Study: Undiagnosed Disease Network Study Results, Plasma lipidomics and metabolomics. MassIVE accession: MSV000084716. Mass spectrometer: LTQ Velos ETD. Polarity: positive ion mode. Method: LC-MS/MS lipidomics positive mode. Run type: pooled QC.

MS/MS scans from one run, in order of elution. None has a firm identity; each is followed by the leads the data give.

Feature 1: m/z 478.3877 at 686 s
123.1163 ... 0.16 "C9H15+"
149.0232 ... 0.45 "C8H5O3+"
165.9009 ... 0.03
167.0337 ... 0.08 "C8H7O4+"
201.8137 ... 0.03
228.2748 ... 0.03
240.2337 ... 0.05
254.8486 ... 0.04
292.9088 ... 0.04
330.7294 ... 0.03
356.2806 ... 0.09 "C20H38NO4+"
398.6732 ... 0.03
403.2260 ... 0.03
478.3872 ... 1.00 "C29H52NO4+ (precursor)"
ID: Best ion formula, uncertain: C29H52NO4+. This scan alone may not settle the call.

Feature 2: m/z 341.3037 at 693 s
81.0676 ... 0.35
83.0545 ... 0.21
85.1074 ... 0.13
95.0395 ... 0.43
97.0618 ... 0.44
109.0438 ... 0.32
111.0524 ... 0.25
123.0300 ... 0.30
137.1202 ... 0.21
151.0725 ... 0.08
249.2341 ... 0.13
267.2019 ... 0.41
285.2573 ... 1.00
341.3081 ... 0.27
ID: Best ion formula, uncertain: C21H41O3+. Some main peaks are unassigned, so the spectrum may be mixed.

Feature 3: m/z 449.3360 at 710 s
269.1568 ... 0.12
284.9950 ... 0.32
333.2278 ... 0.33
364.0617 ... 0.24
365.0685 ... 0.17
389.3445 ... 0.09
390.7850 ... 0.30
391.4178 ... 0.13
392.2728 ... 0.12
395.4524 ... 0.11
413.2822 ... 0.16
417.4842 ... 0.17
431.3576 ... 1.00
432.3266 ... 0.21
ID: Best ion formula, uncertain: C26H45N2O4+. This scan alone may not settle the call. Some main peaks are unassigned, so the spectrum may be mixed.
